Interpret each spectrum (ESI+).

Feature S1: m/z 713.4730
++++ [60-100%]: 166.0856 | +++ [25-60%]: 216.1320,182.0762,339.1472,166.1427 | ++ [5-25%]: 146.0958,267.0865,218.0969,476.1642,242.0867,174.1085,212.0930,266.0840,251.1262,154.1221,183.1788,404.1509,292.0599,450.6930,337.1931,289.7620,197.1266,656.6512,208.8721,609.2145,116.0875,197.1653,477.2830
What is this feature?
By mass alone: 154.1221 C9H16NO+, 146.0958 C10H12N+. Observed at 32.5 min.

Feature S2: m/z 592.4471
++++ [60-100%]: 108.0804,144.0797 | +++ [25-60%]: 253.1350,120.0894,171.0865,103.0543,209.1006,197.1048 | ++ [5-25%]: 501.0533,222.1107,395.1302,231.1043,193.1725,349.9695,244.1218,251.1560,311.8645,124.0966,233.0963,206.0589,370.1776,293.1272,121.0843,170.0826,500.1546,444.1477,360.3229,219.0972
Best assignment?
By mass alone: 171.0865 C6H11N4O2+, 144.0797 C10H10N+, 108.0804 C7H10N+, 103.0543 C8H7+. Observed at 32.8 min.

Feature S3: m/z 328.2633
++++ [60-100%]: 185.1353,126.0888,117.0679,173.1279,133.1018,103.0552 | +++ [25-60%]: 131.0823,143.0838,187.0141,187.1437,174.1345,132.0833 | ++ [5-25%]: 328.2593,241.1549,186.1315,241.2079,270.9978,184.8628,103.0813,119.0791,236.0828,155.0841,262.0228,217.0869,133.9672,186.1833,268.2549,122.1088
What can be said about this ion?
Tentative composition C22H34NO+. Some main peaks are unassigned, so the spectrum may be mixed. Observed at 32.9 min.

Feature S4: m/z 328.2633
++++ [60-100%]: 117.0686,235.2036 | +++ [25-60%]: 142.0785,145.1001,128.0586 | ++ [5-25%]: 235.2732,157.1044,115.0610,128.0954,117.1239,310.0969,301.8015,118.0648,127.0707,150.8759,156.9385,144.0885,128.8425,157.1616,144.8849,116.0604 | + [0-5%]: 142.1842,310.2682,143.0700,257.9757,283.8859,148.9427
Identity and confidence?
Tentative composition C22H34NO+. Observed at 32.9 min.

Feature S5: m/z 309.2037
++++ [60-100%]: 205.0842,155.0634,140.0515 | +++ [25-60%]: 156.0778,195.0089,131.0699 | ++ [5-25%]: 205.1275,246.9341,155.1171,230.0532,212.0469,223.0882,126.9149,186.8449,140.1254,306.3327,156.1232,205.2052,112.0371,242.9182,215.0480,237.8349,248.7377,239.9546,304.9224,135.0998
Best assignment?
By mass alone: 156.1232 C6H14N5+, 131.0699 C6H11O3+. Observed at 33.1 min.

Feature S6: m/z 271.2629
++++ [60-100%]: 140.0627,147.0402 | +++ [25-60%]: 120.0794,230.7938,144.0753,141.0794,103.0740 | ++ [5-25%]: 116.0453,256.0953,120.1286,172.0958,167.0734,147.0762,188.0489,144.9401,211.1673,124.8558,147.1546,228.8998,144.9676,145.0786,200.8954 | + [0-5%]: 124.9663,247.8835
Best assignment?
No annotation. Observed at 33.6 min.

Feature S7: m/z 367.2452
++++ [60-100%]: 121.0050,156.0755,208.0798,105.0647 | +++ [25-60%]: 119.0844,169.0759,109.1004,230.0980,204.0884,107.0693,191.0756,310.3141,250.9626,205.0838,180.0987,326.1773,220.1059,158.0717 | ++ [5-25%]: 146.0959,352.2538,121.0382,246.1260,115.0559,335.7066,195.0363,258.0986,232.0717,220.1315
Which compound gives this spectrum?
By mass alone: 146.0959 C10H12N+, 109.1004 C8H13+, 107.0693 C4H11O3+. Observed at 33.7 min.

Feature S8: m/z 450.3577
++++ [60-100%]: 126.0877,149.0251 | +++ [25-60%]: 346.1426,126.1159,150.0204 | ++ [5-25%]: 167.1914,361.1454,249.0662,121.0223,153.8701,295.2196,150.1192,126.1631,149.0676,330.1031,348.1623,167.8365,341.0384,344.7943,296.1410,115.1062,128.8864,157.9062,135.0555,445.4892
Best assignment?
Tentative composition C27H48NO4+. Some main peaks are unassigned, so the spectrum may be mixed. Observed at 35.7 min.

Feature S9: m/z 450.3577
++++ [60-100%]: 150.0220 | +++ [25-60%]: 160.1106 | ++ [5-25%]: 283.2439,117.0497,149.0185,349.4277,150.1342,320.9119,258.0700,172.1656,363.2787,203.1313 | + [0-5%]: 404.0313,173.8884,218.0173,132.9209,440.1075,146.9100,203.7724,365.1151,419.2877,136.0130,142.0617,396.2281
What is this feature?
Tentative composition C27H48NO4+. This scan alone may not settle the call. Some main peaks are unassigned, so the spectrum may be mixed. Observed at 35.7 min.

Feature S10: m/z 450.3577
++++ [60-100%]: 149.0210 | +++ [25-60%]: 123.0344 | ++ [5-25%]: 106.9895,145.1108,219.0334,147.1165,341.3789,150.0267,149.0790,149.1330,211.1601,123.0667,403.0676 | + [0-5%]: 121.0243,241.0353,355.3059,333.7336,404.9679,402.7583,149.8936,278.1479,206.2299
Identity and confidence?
Tentative composition C27H48NO4+. Some main peaks are unassigned, so the spectrum may be mixed. Observed at 35.8 min.

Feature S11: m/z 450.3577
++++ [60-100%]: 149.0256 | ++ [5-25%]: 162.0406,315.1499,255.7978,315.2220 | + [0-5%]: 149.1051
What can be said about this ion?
Tentative composition C27H48NO4+. Observed at 35.9 min.

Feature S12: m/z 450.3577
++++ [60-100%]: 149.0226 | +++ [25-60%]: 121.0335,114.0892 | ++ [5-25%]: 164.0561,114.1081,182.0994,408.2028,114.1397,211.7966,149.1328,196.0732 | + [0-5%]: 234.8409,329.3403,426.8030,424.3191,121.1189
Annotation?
Tentative composition C27H48NO4+. Observed at 35.9 min.

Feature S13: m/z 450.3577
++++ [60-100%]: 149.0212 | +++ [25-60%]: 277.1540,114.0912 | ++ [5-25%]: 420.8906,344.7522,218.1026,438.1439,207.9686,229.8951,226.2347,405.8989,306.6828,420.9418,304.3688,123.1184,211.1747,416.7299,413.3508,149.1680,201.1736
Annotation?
Tentative composition C27H48NO4+. Some main peaks are unassigned, so the spectrum may be mixed. Observed at 36.0 min.

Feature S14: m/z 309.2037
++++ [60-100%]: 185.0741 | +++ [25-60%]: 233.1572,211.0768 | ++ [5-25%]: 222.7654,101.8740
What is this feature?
Tentative composition C16H30NaO4+. Some main peaks are unassigned, so the spectrum may be mixed. Observed at 40.5 min.

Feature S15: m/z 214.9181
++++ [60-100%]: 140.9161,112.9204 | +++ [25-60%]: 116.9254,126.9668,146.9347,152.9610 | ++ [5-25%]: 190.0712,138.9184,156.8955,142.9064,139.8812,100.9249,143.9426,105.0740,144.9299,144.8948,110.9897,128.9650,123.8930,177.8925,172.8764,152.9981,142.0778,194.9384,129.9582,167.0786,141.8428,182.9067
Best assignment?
Likely inorganic or metal-containing ion. (p = 0.65). Observed at 46.3 min.

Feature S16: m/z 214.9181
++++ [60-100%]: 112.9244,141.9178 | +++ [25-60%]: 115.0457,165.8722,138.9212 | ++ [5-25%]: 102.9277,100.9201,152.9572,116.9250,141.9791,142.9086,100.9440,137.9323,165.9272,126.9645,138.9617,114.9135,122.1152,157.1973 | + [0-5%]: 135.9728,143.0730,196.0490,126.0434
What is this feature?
Likely inorganic or metal-containing ion. (p = 0.65). Observed at 46.4 min.

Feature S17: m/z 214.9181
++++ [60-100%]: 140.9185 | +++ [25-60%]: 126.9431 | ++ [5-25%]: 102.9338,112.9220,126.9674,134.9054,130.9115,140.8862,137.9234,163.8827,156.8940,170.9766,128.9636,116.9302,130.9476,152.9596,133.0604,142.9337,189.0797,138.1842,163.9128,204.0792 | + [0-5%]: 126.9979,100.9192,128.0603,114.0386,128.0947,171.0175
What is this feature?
Likely inorganic or metal-containing ion. (p = 0.65). Observed at 46.4 min.

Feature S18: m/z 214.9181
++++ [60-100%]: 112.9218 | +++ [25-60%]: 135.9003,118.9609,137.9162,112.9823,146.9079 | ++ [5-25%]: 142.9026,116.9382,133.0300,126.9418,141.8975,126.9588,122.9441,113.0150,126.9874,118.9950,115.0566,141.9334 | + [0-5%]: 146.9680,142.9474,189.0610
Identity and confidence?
Likely inorganic or metal-containing ion. (p = 0.65). Observed at 46.4 min.

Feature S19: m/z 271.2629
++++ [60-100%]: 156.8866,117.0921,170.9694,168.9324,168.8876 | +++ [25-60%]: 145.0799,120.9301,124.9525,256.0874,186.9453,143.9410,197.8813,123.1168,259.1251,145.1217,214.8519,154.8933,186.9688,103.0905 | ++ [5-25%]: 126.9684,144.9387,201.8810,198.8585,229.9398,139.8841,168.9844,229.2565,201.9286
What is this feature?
By mass alone: 145.1217 C8H17O2+. Observed at 46.6 min.

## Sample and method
Species: Mostuea brunonis
Mass spectrometer: Agilent 6530 QTOF
Preparation in this study: Stem alkaloid extract analysed on an Agilent 6530 QTOF.
Material: stem
Method: Agilent 6530 QTOF
Extract: alkaloid extract
Dataset: Mostuea brunonis stem alkaloid extract
MassIVE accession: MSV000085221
